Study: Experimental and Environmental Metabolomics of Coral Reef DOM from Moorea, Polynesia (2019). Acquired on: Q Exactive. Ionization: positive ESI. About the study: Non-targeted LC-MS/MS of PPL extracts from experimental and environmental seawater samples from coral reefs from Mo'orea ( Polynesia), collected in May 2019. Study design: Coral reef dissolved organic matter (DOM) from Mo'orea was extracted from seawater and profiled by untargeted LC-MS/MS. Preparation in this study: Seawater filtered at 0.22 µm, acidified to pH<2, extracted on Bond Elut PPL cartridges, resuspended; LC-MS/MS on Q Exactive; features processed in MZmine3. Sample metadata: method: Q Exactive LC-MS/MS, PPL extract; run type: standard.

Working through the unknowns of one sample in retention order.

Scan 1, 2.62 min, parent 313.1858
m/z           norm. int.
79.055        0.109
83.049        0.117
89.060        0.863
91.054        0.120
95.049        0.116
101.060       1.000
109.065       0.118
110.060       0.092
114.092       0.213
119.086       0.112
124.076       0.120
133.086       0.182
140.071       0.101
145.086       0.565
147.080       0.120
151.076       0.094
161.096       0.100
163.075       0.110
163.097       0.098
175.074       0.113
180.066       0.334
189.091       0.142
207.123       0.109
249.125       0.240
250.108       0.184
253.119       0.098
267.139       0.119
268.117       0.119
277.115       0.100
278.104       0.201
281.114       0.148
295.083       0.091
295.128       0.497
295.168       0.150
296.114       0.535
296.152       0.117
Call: Low-mass fragments fit 163.097 C7H15O4+, 140.071 C7H10NO2+, 133.086 C6H13O3+, 124.076 C7H10NO+, 114.092 C6H12NO+, 110.060 C6H8NO+, 109.065 C7H9O+, 101.060 C5H9O2+, 95.049 C6H7O+, 91.054 C7H7+, 89.060 C4H9O2+, 83.049 C5H7O+, 79.055 C6H7+.

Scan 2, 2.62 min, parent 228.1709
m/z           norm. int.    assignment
114.092       1.000         C6H12NO+
115.095       0.904
150.128       0.051         C10H16N+ (loss of CH6N2O2)
168.138       0.136         C10H18NO+ (loss of CH4N2O)
186.149       0.338         C10H20NO2+ (loss of CH2N2)
196.097       0.032
228.171       0.368         C11H22N3O2+ precursor
Call: Tentative composition C11H22N3O2+. A better scan would help confirm this. (p = 0.79)

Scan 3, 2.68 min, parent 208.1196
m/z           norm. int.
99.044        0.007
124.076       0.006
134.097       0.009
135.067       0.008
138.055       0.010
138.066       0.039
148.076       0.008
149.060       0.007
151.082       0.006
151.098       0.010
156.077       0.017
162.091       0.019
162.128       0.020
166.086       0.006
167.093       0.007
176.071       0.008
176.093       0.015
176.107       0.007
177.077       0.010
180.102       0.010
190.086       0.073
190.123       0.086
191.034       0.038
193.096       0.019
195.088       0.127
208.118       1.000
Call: Tentative composition C9H14N5O+. The call may need more than this one scan.

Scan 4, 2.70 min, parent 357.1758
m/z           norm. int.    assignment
75.044        0.403         C3H7O2+
83.049        0.140         C5H7O+
87.044        0.160         C4H7O2+
89.060        0.305         C4H9O2+
95.049        0.100         C6H7O+
99.044        0.286         C5H7O2+
101.060       0.150         C5H9O2+
103.039       0.667         C4H7O3+
109.065       0.104         C7H9O+
111.044       0.136         C6H7O2+
113.060       0.145         C6H9O2+
114.091       0.237
117.055       0.357         C5H9O3+
129.055       0.179         C6H9O3+
131.070       0.253         C6H11O3+
145.050       0.347         C6H9O4+
147.066       0.131         C6H11O4+
147.080       0.100         C10H11O+
159.066       0.482         C7H11O4+
163.097       0.107         C7H15O4+
177.076       0.120         C7H13O5+
189.091       0.093         C12H13O2+
210.149       0.173
248.092       0.089
293.109       0.100
294.099       0.169
304.122       0.090
321.102       0.145
322.094       0.223
322.132       0.210
325.179       0.095
339.116       0.212
339.161       0.175
340.105       0.281
340.142       0.220
357.175       1.000         C14H29O10+ precursor
Call: Likely formula C14H28O10 ([M+H]+, ion C14H29O10+). (p = 0.83)

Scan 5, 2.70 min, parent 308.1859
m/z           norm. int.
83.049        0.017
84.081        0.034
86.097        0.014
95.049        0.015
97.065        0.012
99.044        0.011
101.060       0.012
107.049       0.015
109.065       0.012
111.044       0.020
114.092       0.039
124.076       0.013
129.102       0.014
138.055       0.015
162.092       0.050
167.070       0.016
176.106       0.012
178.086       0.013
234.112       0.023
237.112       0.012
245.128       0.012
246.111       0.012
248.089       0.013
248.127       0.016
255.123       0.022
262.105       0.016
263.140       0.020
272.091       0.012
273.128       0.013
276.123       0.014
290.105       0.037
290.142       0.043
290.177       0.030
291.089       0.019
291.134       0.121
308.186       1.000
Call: Tentative composition C17H26NO4+. Another ion of the same compound would help confirm this.

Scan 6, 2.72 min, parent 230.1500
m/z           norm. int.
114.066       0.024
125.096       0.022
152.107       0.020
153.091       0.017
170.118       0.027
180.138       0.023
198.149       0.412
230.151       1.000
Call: Low-mass fragments fit 170.118 C9H16NO2+, 125.096 C8H13O+, 114.066 C4H8N3O+.

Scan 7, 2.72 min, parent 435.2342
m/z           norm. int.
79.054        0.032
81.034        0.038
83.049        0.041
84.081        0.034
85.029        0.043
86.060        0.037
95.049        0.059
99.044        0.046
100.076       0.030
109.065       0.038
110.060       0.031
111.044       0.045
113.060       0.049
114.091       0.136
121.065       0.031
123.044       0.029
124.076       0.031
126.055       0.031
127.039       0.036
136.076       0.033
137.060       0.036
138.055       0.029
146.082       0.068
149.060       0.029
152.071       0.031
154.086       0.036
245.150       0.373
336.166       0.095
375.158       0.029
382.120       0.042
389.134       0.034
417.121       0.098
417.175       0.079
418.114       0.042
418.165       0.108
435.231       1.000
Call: Tentative formulas, best first: C19H35N2O9+ (74% of fragment height). Low-mass fragments fit 154.086 C8H12NO2+, 152.071 C8H10NO2+, 146.082 C6H12NO3+, 138.055 C7H8NO2+, 137.060 C8H9O2+, 136.076 C8H10NO+, 127.039 C6H7O3+, 126.055 C6H8NO2+, 124.076 C7H10NO+, 123.044 C7H7O2+, 121.065 C8H9O+, 114.091 C6H12NO+, 113.060 C6H9O2+, 111.044 C6H7O2+, 110.060 C6H8NO+, 109.065 C7H9O+, 100.076 C5H10NO+, 99.044 C5H7O2+, 95.049 C6H7O+, 86.060 C4H8NO+, 85.029 C4H5O2+, 84.081 C5H10N+, 83.049 C5H7O+, 81.034 C5H5O+, 79.054 C6H7+.

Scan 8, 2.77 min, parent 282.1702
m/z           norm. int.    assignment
85.065        0.014         C5H9O+
88.039        0.188         C3H6NO2+
89.060        0.145
95.049        0.046         C6H7O+
109.065       0.012         C7H9O+
124.076       0.028         C7H10NO+
127.076       0.031         C7H11O2+
133.086       0.096
136.076       0.013         C8H10NO+
138.091       0.014         C8H12NO+
147.092       0.022
148.095       0.029
162.091       0.013         C10H12NO+
176.106       0.023         C11H14NO+
177.113       0.015
182.154       0.212         C11H20NO+
190.086       0.014
204.102       0.040         C12H14NO2+ (loss of C3H10O2)
208.134       0.027         C12H18NO2+ (loss of C3H6O2)
218.118       0.019         C13H16NO2+ (loss of C2H8O2)
220.098       0.013         C12H14NO3+ (loss of C3H10O)
222.075       0.016
222.111       0.014
222.149       0.044         C13H20NO2+ (loss of C2H4O2)
232.097       0.026
236.091       0.019
236.128       0.033         C13H18NO3+ (loss of C2H6O)
239.149       0.089
246.112       0.024
250.106       0.023
250.145       0.041         C14H20NO3+ (loss of CH4O)
264.088       0.026
264.124       0.160
264.160       0.083         C15H22NO3+ (loss of H2O)
265.120       0.037
282.171       1.000         C15H24NO4+ precursor
Call: Likely formula C15H23NO4 ([M+H]+, ion C15H24NO4+). (p = 0.71)

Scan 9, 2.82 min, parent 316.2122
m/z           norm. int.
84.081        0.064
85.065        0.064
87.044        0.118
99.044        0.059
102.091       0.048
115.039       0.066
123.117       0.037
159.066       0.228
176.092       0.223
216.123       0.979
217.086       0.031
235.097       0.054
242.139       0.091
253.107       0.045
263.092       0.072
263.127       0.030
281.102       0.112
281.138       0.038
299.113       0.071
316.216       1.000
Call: Tentative formulas, best first: C16H30NO5+ (66% of fragment height). If right, neutral C16H29NO5, [M+H]+. Under C16H30NO5+: fragments: 242.139 C12H20NO4+, 216.123 C10H18NO4+, 176.092 C7H14NO4+, 159.066 C7H11O4+, 115.039 C5H7O3+, 102.091 C5H12NO+, 99.044 C5H7O2+, 87.044 C4H7O2+, 85.065 C5H9O+, 84.081 C5H10N+.

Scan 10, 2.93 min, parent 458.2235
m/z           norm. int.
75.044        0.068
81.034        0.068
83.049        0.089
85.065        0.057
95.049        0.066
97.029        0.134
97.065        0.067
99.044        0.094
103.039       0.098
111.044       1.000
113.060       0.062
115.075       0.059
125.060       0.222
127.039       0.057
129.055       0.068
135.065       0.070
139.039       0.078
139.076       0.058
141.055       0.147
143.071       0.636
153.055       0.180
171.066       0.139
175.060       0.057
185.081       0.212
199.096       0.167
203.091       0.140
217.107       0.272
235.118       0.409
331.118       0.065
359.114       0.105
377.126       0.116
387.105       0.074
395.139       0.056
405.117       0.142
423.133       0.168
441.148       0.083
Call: Tentative formulas, best first: C18H36NO12+ (80% of fragment height). If right, neutral C18H32O12, [M+NH4]+. Under C18H36NO12+: fragments: 235.118 C10H19O6+, 217.107 C10H17O5+, 203.091 C9H15O5+, 199.096 C10H15O4+, 185.081 C9H13O4+, 175.060 C7H11O5+, 171.066 C8H11O4+, 153.055 C8H9O3+, 143.071 C7H11O3+, 141.055 C7H9O3+, 139.076 C8H11O2+, 139.039 C7H7O3+, 135.065 C5H11O4+, 129.055 C6H9O3+, 127.039 C6H7O3+, 125.060 C7H9O2+, 115.075 C6H11O2+, 113.060 C6H9O2+, 111.044 C6H7O2+, 103.039 C4H7O3+, 99.044 C5H7O2+, 97.065 C6H9O+, 97.029 C5H5O2+, 95.049 C6H7O+, 85.065 C5H9O+, 83.049 C5H7O+, 81.034 C5H5O+, 75.044 C3H7O2+.

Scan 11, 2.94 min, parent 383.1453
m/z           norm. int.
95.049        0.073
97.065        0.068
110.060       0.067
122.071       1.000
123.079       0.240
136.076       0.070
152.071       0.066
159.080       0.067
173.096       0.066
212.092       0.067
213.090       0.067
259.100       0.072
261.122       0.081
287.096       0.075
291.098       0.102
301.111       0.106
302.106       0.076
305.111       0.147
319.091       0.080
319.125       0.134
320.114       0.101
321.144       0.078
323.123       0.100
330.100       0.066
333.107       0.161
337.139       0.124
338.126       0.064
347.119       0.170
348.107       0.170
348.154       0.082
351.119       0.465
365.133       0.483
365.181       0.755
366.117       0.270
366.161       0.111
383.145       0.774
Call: Precursor loses CH4O to 351.119, H2O + NH3 to 348.107. Low-mass fragments fit 159.080 C11H11O+, 152.071 C8H10NO2+, 136.076 C8H10NO+, 122.071 C6H8N3+, 110.060 C6H8NO+, 97.065 C6H9O+, 95.049 C6H7O+.

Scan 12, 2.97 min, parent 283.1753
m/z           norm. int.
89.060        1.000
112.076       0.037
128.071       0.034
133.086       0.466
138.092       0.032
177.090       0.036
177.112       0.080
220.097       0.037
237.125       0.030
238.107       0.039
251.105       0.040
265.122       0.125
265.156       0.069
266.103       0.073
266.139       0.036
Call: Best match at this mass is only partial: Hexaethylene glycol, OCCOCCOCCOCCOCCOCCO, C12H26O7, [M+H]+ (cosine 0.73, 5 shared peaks). Tentative formulas, best first: C12H27O7+ (43% of fragment height). Low-mass fragments fit 133.086 C6H13O3+, 89.060 C4H9O2+.

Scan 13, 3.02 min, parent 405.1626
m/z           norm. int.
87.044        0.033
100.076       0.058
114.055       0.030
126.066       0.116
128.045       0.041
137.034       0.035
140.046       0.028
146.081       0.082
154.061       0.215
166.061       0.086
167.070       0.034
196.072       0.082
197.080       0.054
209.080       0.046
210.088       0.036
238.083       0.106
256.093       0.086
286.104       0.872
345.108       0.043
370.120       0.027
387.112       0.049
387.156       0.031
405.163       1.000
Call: Low-mass fragments fit 154.061 C6H8N3O2+, 146.081 C6H12NO3+, 126.066 C5H8N3O+, 100.076 C5H10NO+.

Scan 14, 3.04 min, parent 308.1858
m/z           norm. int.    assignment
81.070        0.010         C6H9+
83.049        0.013         C5H7O+
84.081        0.013         C5H10N+
86.097        0.010         C5H12N+
95.049        0.012         C6H7O+
97.065        0.015         C6H9O+
99.044        0.010         C5H7O2+
101.060       0.013         C5H9O2+
109.065       0.011         C7H9O+
111.044       0.012         C6H7O2+
113.060       0.013         C6H9O2+
115.039       0.009         C5H7O3+
120.081       0.025         C8H10N+
121.065       0.013         C8H9O+
124.076       0.016         C7H10NO+
138.128       0.014         C9H16N+
139.076       0.010         C8H11O2+
144.066       0.011         C6H10NO3+
161.093       0.012
169.086       0.027         C9H13O3+
220.133       0.011         C13H18NO2+ (loss of C4H8O2)
230.081       0.010
234.149       0.017         C14H20NO2+ (loss of C3H6O2)
241.107       0.014
246.112       0.011
248.129       0.012         C14H18NO3+ (loss of C3H8O)
259.118       0.016
262.105       0.013
263.140       0.011
272.128       0.009
290.105       0.025
290.141       0.028
290.176       0.038         C17H24NO3+ (loss of H2O)
291.097       0.009
291.134       0.041
308.186       1.000         C17H26NO4+ precursor
Call: Tentative composition C17H26NO4+. (p = 0.57)

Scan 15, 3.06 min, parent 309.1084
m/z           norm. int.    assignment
95.049        0.059         C6H7O+
124.076       0.060         C7H10NO+
141.055       0.058         C7H9O3+
154.050       0.086         C7H8NO3+
162.091       0.090         C10H12NO+
175.075       0.096         C11H11O2+
202.087       0.062         C12H12NO2+
203.069       0.053
218.082       0.108         C12H12NO3+ (loss of C2H5NO3)
220.097       0.078         C12H14NO3+ (loss of C2H3NO3)
228.066       0.129         C13H10NO3+ (loss of CH7NO3)
231.114       0.342         C13H15N2O2+ (loss of CH2O4)
233.129       0.120
241.098       0.076
245.095       0.089
246.076       0.144         C13H12NO4+ (loss of CH5NO2)
246.113       0.078
247.145       0.076
248.092       0.081         C13H14NO4+ (loss of CH3NO2)
249.124       0.086
259.072       0.129         C13H11N2O4+ (loss of CH6O2)
259.108       0.112
263.103       0.080         C13H15N2O4+ (loss of CH2O2)
263.139       0.144
264.087       0.118         C13H14NO5+ (loss of CH3NO)
264.123       0.066
273.087       0.177         C14H13N2O4+ (loss of 2 H2O)
273.123       0.327
274.072       0.126         C14H12NO5+ (loss of H2O + NH3)
277.119       0.195
291.098       1.000         C14H15N2O5+ (loss of H2O)
291.134       0.857
291.169       0.073
292.082       0.457         C14H14NO6+ (loss of NH3)
292.119       0.119
309.109       0.548         C14H17N2O6+ precursor
Call: Tentative composition C14H17N2O6+. (p = 0.76)

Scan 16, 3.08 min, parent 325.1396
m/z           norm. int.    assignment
88.039        0.098         C3H6NO2+
95.049        0.067         C6H7O+
119.086       0.129         C9H11+
124.076       0.116         C7H10NO+
136.076       0.246         C8H10NO+
137.060       0.070         C8H9O2+
147.080       0.074         C10H11O+
150.078       0.122
153.102       0.098         C8H13N2O+
173.096       0.064         C12H13O+
179.070       0.067         C10H11O3+
208.097       0.070         C11H14NO3+
218.118       0.114         C13H16NO2+
220.097       0.065         C12H14NO3+
234.112       0.074         C13H16NO3+ (loss of C2H5NO3)
239.150       0.072
247.107       0.102         C13H15N2O3+ (loss of C2H6O3)
248.092       0.076         C13H14NO4+ (loss of C2H7NO2)
261.119       0.102
262.107       0.119         C14H16NO4+ (loss of CH5NO2)
263.140       0.143         C14H19N2O3+ (loss of CH2O3)
265.118       0.117         C13H17N2O4+ (loss of C2H4O2)
275.103       0.092         C14H15N2O4+ (loss of CH6O2)
278.139       0.076
279.134       0.177         C14H19N2O4+ (loss of CH2O2)
280.117       0.150         C14H18NO5+ (loss of CH3NO)
281.151       0.084         C14H21N2O4+ (loss of CO2)
289.115       0.106
290.103       0.105         C15H16NO5+ (loss of H2O + NH3)
293.114       0.254         C14H17N2O5+ (loss of CH4O)
293.151       0.077
307.129       0.528         C15H19N2O5+ (loss of H2O)
307.166       0.285
308.114       0.258
308.152       0.064
325.140       1.000         C15H21N2O6+ precursor
Call: Likely formula C15H20N2O6 ([M+H]+, ion C15H21N2O6+). (p = 0.83)
